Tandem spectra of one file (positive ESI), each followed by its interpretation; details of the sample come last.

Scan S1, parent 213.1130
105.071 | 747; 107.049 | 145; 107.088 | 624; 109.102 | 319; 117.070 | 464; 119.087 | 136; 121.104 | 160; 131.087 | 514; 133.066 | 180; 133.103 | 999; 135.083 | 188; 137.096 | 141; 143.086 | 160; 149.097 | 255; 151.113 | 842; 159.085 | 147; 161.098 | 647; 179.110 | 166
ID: Best ion formula, uncertain: C11H17O4+. Estimated probability 0.59. RT 232 s.
Annotated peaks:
151.113 C10H15O+
149.097 C10H13O+
137.096 C9H13O+
133.066 C9H9O+
131.087 C10H11+
117.070 C9H9+
109.102 C8H13+
107.049 C7H7O+
105.071 C8H9+

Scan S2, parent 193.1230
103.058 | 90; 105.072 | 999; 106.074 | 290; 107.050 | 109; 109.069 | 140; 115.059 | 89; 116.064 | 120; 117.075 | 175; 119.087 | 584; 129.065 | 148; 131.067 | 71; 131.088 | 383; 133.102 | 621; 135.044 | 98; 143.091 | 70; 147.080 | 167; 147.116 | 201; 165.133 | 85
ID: Mass differences fit C2H4O2 to 133.102. Low-mass fragments fit 133.102 C10H13+. No formula scored well. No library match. RT 255 s.

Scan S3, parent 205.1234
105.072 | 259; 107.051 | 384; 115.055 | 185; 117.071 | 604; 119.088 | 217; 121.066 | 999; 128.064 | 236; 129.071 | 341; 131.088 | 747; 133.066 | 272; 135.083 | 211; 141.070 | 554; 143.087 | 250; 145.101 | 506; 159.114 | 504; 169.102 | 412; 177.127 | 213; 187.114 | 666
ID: Mass differences fit H2O to 187.114, 2 H2O to 169.102. Low-mass fragments fit 145.101 C11H13+, 115.055 C9H7+. No formula scored well. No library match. RT 266 s.

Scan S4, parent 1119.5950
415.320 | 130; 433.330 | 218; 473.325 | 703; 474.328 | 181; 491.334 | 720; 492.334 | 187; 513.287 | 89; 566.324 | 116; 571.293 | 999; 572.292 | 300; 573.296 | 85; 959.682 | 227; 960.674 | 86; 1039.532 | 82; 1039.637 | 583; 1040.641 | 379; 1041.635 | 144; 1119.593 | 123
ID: Best ion formula, uncertain: C54H96NaO18S2+. Class: Steroids and steroid derivatives. Estimated probability 0.74. RT 266 s.
Annotated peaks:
1119.593 precursor
1041.635 C53H94NaO18+
1039.637 C54H96NaO15S+

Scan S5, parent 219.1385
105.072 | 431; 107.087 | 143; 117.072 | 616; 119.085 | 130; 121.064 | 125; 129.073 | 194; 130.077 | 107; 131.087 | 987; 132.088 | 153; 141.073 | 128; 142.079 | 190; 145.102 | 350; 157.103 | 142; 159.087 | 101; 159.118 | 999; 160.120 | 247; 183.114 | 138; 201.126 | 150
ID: Best ion formula, uncertain: C14H19O2+. This ion alone may not settle the call. Estimated probability 0.60. RT 281 s.
Annotated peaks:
201.126 C14H17O+
159.118 C12H15+
145.102 C11H13+
131.087 C10H11+
121.064 C8H9O+
119.085 C9H11+

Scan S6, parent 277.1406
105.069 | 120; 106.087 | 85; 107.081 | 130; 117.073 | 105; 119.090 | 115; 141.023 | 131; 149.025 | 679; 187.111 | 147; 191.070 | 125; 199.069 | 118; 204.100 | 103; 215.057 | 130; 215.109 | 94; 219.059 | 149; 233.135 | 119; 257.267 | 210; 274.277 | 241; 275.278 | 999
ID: Low-mass fragments fit 106.087 C4H12NO2+. No formula scored well. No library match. RT 283 s.

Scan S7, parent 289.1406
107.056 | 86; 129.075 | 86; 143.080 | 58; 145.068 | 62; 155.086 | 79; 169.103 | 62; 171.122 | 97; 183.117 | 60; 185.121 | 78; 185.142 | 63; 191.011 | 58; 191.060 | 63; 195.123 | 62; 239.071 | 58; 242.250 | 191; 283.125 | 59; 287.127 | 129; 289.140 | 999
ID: The ion is C15H22NaO4+. This ion alone may not settle the call. RT 288 s.

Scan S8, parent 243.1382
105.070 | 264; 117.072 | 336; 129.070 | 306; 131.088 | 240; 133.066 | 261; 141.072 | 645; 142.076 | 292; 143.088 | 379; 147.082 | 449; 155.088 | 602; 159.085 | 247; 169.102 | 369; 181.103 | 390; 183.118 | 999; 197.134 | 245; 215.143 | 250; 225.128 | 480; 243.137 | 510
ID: The ion is C16H19O2+. RT 295 s.

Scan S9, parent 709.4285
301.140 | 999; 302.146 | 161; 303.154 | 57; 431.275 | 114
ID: Tentative formulas, best first: C35H66O12P+ (100% of fragment height). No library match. RT 298 s.

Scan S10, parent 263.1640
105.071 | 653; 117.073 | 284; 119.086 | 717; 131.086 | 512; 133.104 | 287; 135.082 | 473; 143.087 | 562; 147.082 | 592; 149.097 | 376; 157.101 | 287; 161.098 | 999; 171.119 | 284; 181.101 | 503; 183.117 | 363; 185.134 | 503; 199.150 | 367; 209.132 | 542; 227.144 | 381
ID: The ion is C16H23O3+. RT 299 s.

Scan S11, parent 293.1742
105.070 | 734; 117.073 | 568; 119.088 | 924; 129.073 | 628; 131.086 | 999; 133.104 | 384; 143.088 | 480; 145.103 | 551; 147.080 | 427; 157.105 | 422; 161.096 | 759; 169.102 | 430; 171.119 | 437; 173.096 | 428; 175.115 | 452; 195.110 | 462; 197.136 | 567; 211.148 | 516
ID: C17H25O4+; most likely C17H24O4 as [M+H]+. No structure assigned. Some main peaks are unassigned, so the spectrum may be mixed. RT 316 s.

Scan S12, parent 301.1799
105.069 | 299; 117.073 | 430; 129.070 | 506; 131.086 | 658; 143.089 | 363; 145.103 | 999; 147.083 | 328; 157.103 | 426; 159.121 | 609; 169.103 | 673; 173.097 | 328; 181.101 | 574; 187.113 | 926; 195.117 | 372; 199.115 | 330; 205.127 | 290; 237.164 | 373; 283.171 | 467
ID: Best ion formula, uncertain: C19H25O3+. Estimated probability 0.83. RT 327 s.
Annotated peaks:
283.171 C19H23O2+
237.164 C18H21+
195.117 C15H15+
187.113 C13H15O+
181.101 C14H13+
173.097 C12H13O+
131.086 C10H11+
129.070 C10H9+
105.069 C8H9+

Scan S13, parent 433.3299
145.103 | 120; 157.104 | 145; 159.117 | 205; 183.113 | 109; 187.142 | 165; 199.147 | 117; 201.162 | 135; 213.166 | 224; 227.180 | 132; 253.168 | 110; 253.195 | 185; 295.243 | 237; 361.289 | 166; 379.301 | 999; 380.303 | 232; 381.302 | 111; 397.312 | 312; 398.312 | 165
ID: The ion is C27H45O4+. RT 360 s.

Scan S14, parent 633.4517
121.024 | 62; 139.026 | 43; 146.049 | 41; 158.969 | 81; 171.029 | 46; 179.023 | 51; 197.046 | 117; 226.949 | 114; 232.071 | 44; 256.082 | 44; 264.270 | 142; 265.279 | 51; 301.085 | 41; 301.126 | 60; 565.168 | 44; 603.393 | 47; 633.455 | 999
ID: Best ion formula, uncertain: C32H66NaO10+. This ion alone may not settle the call. RT 425 s.

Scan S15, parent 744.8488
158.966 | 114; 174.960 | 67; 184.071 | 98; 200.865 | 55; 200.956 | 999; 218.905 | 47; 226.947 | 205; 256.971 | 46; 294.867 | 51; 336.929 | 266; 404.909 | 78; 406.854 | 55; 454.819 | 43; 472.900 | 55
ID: Likely salt cluster ion: C8H13O22PNa11+. Estimated probability 0.62. RT 516 s.

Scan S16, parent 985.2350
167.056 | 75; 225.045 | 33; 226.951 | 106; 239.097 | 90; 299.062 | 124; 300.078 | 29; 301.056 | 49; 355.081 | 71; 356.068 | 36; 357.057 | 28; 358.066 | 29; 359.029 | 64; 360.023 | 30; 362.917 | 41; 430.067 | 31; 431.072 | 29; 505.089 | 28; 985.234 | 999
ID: Reads as siloxane background ion. This scan alone may not settle the call. Estimated probability 0.93. RT 696 s.

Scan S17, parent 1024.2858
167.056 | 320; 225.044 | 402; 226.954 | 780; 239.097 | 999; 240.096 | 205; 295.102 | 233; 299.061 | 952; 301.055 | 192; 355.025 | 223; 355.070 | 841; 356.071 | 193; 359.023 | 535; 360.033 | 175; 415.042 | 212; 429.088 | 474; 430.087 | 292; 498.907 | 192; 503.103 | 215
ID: Reads as siloxane background ion. Estimated probability 0.95. RT 699 s.

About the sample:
Source given for the study: animalia
Instrument: maXis
Preparation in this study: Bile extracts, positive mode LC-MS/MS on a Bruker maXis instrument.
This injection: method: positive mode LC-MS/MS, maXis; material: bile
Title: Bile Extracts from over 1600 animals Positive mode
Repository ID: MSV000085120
